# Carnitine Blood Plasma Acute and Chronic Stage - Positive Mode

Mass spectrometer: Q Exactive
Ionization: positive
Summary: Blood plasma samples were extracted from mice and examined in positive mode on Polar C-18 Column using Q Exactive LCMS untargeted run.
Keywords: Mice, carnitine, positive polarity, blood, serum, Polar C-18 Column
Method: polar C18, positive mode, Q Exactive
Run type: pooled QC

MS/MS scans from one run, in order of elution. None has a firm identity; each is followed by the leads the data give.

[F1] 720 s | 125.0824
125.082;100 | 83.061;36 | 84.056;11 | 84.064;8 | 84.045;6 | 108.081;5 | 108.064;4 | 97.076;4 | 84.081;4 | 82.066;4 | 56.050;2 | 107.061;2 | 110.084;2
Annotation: Formula candidates: C5H9N4+, score 0.64. If right, neutral C5H8N4, [M+H]+. If C5H9N4+: fragment formulas: 84.056 C3H6N3+, 83.061 C4H7N2+, 56.050 C3H6N+.

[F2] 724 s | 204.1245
204.125;100 (C10H14N5+ (precursor)) | 122.071;51 (C6H8N3+ (C4H6N2 lost)) | 162.907;17 | 163.098;13 (C8H11N4+ (C2H3N lost)) | 187.098;11 (C10H11N4+ (NH3 lost)) | 146.071;10 (C8H8N3+ (C2H6N2 lost)) | 121.966;5 | 162.103;4 (C9H12N3+ (CH2N2 lost)) | 124.087;2 (C6H10N3+ (C4H4N2 lost)) | 136.087;2 (C7H10N3+ (C3H4N2 lost)) | 161.083;2 (C8H9N4+ (C2H5N lost))
Annotation: Likely formula C10H13N5 ([M+H]+, ion C10H14N5+).

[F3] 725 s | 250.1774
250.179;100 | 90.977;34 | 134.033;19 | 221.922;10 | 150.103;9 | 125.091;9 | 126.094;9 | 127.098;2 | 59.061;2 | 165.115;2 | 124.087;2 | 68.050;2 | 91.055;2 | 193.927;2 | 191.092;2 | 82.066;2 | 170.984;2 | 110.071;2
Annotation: Best ion formula, uncertain: C11H20N7+. This ion alone may not settle the call.

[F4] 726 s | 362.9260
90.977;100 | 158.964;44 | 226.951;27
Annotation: Likely inorganic or metal-containing ion.

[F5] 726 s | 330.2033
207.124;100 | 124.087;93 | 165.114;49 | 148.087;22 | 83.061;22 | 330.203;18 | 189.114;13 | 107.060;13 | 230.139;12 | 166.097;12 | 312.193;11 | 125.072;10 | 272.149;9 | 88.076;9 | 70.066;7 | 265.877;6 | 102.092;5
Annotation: Precursor loses H2O to 312.193. Formula candidates: C16H24N7O+, score 0.51. If right, neutral C16H23N7O, [M+H]+. If C16H24N7O+: peaks explained: 312.193 C16H22N7+, 207.124 C10H15N4O+, 189.114 C10H13N4+, 166.097 C8H12N3O+, 165.114 C8H13N4+, 148.087 C8H10N3+, 125.072 C6H9N2O+, 124.087 C6H10N3+, 107.060 C6H7N2+, 102.092 C5H12NO+, 88.076 C4H10NO+, 83.061 C4H7N2+, 70.066 C4H8N+.

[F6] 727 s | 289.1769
124.087;100 (C6H10N3+) | 166.097;96 (C8H12N3O+) | 265.889;38 | 237.893;32 | 214.877;22 | 120.965;14 | 232.887;14 | 242.871;14 | 119.957;14 | 148.087;14 (C8H10N3+) | 260.907;10 | 57.935;9 | 247.878;9 | 116.972;8 | 118.967;7 | 139.988;7 | 61.928;7 | 225.880;6 | 165.114;6 (C8H13N4+) | 231.124;6 (C12H15N4O+ (C2H6N2 lost)) | 59.061;6 (C2H7N2+) | 78.931;6 | 117.960;5
Annotation: Likely formula C14H20N6O ([M+H]+, ion C14H21N6O+). This scan alone may not settle the call.

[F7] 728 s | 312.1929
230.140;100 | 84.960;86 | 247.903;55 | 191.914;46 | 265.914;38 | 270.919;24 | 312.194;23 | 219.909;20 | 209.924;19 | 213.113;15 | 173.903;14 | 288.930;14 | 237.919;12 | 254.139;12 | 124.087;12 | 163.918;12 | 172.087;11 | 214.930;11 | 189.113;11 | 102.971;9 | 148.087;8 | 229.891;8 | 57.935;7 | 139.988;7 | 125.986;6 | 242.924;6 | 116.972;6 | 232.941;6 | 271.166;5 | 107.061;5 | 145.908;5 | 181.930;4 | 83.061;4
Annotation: By mass alone: 148.087 C8H10N3+, 124.087 C6H10N3+, 107.061 C6H7N2+.

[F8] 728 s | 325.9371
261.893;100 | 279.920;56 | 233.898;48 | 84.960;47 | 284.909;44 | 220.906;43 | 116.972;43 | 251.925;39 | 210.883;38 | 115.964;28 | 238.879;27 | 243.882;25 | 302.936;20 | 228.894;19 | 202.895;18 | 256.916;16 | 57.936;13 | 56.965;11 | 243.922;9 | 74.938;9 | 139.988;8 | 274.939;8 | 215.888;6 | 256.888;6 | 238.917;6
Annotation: Likely inorganic or metal-containing ion.

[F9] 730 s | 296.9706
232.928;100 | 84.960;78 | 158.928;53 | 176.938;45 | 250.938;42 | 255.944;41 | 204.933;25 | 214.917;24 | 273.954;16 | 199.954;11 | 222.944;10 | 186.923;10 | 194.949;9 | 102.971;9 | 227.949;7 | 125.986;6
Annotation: Likely inorganic or metal-containing ion.

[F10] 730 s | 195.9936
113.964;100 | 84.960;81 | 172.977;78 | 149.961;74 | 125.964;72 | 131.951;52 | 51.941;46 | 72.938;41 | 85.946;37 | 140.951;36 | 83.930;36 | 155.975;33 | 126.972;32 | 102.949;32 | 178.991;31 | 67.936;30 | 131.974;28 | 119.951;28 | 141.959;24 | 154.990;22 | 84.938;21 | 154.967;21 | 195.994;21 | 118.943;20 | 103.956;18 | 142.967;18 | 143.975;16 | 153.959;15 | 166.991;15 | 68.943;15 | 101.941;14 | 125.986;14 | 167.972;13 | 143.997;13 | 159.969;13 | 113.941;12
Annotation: Likely inorganic or metal-containing ion.

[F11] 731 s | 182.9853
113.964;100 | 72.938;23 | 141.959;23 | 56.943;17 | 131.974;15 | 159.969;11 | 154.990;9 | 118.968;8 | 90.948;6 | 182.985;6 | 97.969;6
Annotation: Likely inorganic or metal-containing ion.

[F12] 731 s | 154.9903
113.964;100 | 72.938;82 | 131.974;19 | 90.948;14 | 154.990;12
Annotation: Likely inorganic or metal-containing ion.

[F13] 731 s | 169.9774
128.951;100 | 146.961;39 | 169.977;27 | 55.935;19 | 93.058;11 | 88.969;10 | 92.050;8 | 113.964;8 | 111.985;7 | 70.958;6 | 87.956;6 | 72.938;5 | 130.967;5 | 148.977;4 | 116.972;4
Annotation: Likely inorganic or metal-containing ion.

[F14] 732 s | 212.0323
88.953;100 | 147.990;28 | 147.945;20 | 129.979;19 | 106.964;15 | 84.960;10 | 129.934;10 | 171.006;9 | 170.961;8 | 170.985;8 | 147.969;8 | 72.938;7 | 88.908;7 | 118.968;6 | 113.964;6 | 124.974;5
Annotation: Likely inorganic or metal-containing ion.

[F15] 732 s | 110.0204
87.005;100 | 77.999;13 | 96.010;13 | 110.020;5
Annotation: Reads as magnesium adduct ion (MgC2H4N3O+). This scan alone may not settle the call.

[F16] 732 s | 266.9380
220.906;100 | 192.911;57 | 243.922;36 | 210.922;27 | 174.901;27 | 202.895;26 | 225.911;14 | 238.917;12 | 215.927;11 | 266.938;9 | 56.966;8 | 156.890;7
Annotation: Likely inorganic or metal-containing ion.
